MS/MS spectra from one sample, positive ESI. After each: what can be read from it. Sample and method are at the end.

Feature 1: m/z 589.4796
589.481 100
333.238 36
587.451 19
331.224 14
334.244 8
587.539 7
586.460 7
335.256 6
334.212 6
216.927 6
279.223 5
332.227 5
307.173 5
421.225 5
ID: Best ion formula, uncertain: C37H65O5+. RT 586 s.

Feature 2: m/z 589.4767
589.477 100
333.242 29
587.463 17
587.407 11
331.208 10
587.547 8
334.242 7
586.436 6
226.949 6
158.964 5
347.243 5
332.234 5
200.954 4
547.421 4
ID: Ion formula C35H66NaO5+; adduct and structure open. A better scan would help confirm this. RT 587 s.

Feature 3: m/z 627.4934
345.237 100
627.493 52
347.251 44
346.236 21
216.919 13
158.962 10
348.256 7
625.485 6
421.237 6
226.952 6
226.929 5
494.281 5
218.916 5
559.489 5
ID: Best ion formula, uncertain: C38H68NaO5+. RT 590 s.
Peak formulas, by exact mass: 345.237 = C20H34NaO3+

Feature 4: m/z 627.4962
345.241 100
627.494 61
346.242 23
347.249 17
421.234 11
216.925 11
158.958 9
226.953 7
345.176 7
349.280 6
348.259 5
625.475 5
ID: Best ion formula, uncertain: C38H68NaO5+. RT 595 s.

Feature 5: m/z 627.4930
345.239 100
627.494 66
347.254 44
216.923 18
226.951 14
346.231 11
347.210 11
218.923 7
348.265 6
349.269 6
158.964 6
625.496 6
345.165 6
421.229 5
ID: Best ion formula, uncertain: C38H68NaO5+. RT 597 s.
Peak formulas, by exact mass: 345.165 = C18H26NaO5+; 347.254 = C20H36NaO3+; 349.269 = C20H38NaO3+; 627.494 = C38H68NaO5+ precursor

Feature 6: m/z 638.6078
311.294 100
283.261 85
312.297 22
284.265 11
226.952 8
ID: Formula candidates: C40H80NO4+ (score 0.49, explains 40%). RT 600 s.

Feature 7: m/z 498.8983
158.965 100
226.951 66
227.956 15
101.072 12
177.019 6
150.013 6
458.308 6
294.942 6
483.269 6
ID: Reads as inorganic or metal-containing ion. RT 612 s.

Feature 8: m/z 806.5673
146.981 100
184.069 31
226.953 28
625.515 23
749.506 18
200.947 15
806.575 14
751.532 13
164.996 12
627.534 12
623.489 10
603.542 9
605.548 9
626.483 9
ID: Best ion formula, uncertain: C46H81NO8P+. RT 621 s.

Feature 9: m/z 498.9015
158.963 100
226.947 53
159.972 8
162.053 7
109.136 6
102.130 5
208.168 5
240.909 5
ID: Reads as inorganic or metal-containing ion. RT 622 s.

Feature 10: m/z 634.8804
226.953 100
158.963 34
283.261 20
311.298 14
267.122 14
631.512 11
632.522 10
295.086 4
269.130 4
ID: Reads as inorganic or metal-containing ion. RT 625 s.

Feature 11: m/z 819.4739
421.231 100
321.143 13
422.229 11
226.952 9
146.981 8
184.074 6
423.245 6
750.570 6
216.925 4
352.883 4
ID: Best ion formula, uncertain: C36H78NaO14P2+. RT 626 s.
Peak formulas, by exact mass: 226.952 = C4H5O7P2+

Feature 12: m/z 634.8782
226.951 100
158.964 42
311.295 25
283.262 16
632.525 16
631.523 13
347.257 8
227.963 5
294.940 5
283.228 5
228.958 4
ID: Reads as inorganic or metal-containing ion. RT 633 s.

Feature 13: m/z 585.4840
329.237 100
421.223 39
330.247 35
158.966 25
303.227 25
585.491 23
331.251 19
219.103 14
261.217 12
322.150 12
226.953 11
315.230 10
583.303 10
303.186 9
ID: Best ion formula, uncertain: C38H65O4+. Another ion of the same compound would help confirm this. Some main peaks are unassigned, so the spectrum may be mixed. RT 636 s.

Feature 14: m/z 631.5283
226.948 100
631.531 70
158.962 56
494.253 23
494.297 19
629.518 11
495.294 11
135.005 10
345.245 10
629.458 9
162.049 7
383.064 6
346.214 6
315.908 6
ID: Reads as inorganic or metal-containing ion. A better scan would help confirm this. RT 639 s.

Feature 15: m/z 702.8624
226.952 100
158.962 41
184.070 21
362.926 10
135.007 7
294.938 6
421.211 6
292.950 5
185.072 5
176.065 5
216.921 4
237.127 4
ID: Likely salt cluster ion: C10O10F15Na6+. RT 641 s.

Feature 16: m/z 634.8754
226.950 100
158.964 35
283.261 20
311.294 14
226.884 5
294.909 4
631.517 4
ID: Reads as inorganic or metal-containing ion. RT 643 s.

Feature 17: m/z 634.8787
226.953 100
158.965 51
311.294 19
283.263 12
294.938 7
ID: Reads as inorganic or metal-containing ion. RT 648 s.

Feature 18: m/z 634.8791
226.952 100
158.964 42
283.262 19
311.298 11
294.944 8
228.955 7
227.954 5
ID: Reads as inorganic or metal-containing ion. RT 650 s.

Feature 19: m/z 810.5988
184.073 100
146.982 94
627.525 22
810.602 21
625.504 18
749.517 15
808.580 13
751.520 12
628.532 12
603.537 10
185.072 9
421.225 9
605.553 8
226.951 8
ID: Probably PC 38:4, C46H84NO8P, as [M+H]+. RT 650 s.

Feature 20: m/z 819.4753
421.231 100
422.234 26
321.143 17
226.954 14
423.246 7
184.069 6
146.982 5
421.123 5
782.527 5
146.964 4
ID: Best ion formula, uncertain: C36H78NaO14P2+. RT 656 s.

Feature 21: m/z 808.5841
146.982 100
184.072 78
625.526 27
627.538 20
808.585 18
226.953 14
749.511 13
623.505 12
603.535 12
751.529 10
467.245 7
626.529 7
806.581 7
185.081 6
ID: Ion formula C46H83NO8P+; adduct and structure open. RT 662 s.

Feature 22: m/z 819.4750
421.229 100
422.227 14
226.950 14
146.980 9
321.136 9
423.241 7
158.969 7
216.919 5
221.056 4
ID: Best ion formula, uncertain: C36H78NaO14P2+. RT 669 s.
Peak formulas, by exact mass: 226.950 = C4H5O7P2+

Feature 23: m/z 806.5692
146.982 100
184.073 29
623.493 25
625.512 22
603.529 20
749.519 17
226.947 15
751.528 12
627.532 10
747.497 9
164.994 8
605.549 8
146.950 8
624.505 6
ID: Best ion formula, uncertain: C46H81NO8P+. RT 669 s.

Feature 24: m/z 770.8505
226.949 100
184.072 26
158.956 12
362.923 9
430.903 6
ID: Likely salt cluster ion: C11H7O18F6Na10+. A better scan would help confirm this. RT 672 s.

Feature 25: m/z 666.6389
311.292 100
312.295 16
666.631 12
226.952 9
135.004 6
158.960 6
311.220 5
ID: Best ion formula, uncertain: C42H84NO4+. RT 682 s.
Chance of each structure for C42H84NO4 [M]+: dimethylbis[2-(octadecanoyloxy)ethyl]azanium, CCCCCCCCCCCCCCCCCC(=O)OCC[N+](C)(C)CCOC(=O)CCCCCCCCCCCCCCCCC: 0.30; none of these: 0.70
Peak formulas, by exact mass: 311.220 = C18H31O4+; 311.292 = C20H39O2+; 666.631 = C42H84NO4+ precursor

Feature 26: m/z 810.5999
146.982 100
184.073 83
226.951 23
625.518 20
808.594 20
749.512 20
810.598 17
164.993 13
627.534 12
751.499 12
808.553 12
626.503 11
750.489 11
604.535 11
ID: Best ion formula, uncertain: C46H85NO8P+. Some main peaks are unassigned, so the spectrum may be mixed. RT 683 s.

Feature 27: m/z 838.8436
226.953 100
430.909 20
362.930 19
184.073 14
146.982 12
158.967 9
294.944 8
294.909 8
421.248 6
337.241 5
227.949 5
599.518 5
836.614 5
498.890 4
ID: Likely salt cluster ion: C12H8O20F6Na11+. RT 686 s.

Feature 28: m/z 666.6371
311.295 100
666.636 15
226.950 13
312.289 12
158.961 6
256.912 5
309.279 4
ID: Ion C42H84NO4+, likely [M]+ of C42H84NO4; structure open. RT 687 s.
Chance of each structure for C42H84NO4 [M]+: dimethylbis[2-(octadecanoyloxy)ethyl]azanium, CCCCCCCCCCCCCCCCCC(=O)OCC[N+](C)(C)CCOC(=O)CCCCCCCCCCCCCCCCC: 0.46; none of these: 0.54
Peak formulas, by exact mass: 309.279 = C20H37O2+; 311.295 = C20H39O2+; 312.289 = C19H38NO2+; 666.636 = C42H84NO4+ precursor

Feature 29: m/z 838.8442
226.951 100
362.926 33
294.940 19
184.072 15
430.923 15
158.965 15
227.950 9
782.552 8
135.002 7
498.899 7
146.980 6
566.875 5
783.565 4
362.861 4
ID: Likely salt cluster ion: C12H8O20F6Na11+. RT 692 s.

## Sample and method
Source given for the study: animalia
Instrument: maXis
Preparation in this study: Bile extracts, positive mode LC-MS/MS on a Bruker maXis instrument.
Material: bile
Method: positive mode LC-MS/MS, maXis
Data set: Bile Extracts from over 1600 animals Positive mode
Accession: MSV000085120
